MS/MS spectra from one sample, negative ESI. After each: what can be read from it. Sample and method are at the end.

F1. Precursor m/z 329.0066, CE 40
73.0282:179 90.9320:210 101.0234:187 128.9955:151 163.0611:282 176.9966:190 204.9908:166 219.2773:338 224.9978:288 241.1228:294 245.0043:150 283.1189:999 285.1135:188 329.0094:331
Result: No confident match or formula. The spectrum may be mixed. Observed at 5.7 min.

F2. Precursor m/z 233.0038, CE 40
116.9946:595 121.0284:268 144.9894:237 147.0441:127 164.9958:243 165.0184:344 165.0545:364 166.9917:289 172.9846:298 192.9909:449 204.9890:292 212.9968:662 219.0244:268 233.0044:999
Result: Tentative composition C7H3F6O2-. Another ion of the same compound would help confirm this. The spectrum may be mixed. Observed at 5.7 min.

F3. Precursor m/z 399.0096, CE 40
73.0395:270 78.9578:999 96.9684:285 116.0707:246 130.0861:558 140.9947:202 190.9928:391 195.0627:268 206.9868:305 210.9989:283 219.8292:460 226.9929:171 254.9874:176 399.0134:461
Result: Not annotated. The spectrum may be mixed. Observed at 5.7 min.

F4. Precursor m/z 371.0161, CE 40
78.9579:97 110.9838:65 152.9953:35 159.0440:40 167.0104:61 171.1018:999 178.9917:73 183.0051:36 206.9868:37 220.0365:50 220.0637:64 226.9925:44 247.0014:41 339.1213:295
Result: Ranked ion formulas (unconfirmed): C16H16ClO4S2- (score 0.17, explains 76%). The spectrum may be mixed. Observed at 5.7 min.

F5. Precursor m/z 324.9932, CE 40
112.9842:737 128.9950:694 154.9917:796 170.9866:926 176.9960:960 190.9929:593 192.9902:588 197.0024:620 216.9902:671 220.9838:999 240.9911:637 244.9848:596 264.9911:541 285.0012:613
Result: Tentative composition C7H5F7NaO5-. Another ion of the same compound would help confirm this. The spectrum may be mixed. Observed at 5.7 min.
Assigned peaks: 190.9929 C5HF6O- | 197.0024 C4H3F6O2- | 216.9902 C4H3F5NaO3- | 244.9848 C5H3F5NaO4- loss of C2H2F2O

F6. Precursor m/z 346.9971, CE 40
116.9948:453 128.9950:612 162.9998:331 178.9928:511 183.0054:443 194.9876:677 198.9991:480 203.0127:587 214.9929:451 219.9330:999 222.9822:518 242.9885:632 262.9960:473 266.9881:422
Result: Ranked ion formulas (unconfirmed): C8H11BrF3N4O3- (score 1.00, explains 94%). Under C8H11BrF3N4O3-: peaks explained: 262.9960 C4H10BrF2N4O2-, 222.9822 C4H8BrN4O2-, 162.9998 C6H2F3O2-, 116.9948 C5F3-. The spectrum may be mixed. Observed at 5.7 min.

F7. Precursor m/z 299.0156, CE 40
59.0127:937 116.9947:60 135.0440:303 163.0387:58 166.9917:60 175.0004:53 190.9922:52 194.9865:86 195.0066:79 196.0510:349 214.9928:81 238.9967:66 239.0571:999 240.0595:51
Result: Ion formula C8H6F7O4-; adduct and structure open. Another ion of the same compound would help confirm this. The spectrum may be mixed. Observed at 5.7 min.

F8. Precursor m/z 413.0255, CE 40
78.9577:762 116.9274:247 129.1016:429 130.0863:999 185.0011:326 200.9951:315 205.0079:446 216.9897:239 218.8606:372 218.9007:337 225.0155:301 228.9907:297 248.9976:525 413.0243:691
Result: Ranked ion formulas (unconfirmed): C10H15N4O10P2- (score 0.57, explains 69%); C11H14N2O13P- (score 0.16, explains 64%). Under C10H15N4O10P2-: main product ions: 225.0155 C6H10O7P-, 130.0863 C6H12NO2-, 129.1016 C6H13N2O-, 78.9577 O3P-. The spectrum may be mixed. Observed at 5.7 min.

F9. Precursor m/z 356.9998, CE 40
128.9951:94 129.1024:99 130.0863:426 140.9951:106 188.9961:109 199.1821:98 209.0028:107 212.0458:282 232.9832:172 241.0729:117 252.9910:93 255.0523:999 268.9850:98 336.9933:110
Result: Not annotated. The spectrum may be mixed. Observed at 5.8 min.

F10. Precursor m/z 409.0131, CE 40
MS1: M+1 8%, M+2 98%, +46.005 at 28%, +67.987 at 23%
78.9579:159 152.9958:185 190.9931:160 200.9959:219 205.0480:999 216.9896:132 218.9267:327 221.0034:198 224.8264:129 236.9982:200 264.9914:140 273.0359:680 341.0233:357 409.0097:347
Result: Ranked ion formulas (unconfirmed): C11H15N4O7P2S- (score 0.11, explains 92%). Observed at 5.8 min.

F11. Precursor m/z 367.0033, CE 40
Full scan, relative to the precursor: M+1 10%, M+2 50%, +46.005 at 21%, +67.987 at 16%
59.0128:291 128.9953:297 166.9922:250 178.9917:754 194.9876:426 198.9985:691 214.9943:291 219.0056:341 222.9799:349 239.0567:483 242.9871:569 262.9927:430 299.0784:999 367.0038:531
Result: Unknown. Observed at 5.8 min.

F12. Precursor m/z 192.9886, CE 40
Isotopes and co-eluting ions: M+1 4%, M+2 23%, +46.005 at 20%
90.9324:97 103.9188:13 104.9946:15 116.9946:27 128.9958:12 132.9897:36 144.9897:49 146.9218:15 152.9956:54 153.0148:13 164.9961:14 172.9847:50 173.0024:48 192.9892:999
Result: Tentative composition C5F7-. Another ion of the same compound would help confirm this. Observed at 5.8 min.

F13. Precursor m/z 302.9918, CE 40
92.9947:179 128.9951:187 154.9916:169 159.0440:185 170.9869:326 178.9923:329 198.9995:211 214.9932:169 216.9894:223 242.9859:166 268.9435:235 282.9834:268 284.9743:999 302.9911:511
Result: No annotation. The spectrum may be mixed. Observed at 5.8 min.

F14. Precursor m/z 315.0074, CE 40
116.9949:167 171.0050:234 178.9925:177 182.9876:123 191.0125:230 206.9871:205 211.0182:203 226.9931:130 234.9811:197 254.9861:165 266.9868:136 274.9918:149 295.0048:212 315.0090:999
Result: Neutral losses: C2H4O2 to 254.9861. The spectrum may be mixed. Observed at 5.8 min.

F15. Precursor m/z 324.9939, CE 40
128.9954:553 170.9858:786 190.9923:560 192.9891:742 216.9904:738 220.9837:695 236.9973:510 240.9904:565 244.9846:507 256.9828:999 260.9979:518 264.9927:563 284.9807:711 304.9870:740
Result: Tentative composition C7H5F7NaO5-. Another ion of the same compound would help confirm this. The spectrum may be mixed. Observed at 5.8 min.
Assigned peaks: 190.9923 C5HF6O- | 236.9973 C6H3F6O3- loss of CH2FNaO2 | 240.9904 C6H3F5NaO3- loss of CH2F2O2 | 244.9846 C5H3F5NaO4- loss of C2H2F2O | 256.9828 C6H3F5NaO4- loss of CH2F2O | 260.9979 C5H4F7O4- loss of C2HNaO

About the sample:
Sample origin: Edwardsiella tarda
Acquired on: Agilent 6470A
Preparation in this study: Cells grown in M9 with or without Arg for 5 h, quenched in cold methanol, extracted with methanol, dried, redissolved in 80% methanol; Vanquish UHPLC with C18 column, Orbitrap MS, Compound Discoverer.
Medium: M9 minimal medium
Treatment: exogenous L-arginine
Strain: ATCC 15947
Material: Bacterial cells
Time: 5 h
Data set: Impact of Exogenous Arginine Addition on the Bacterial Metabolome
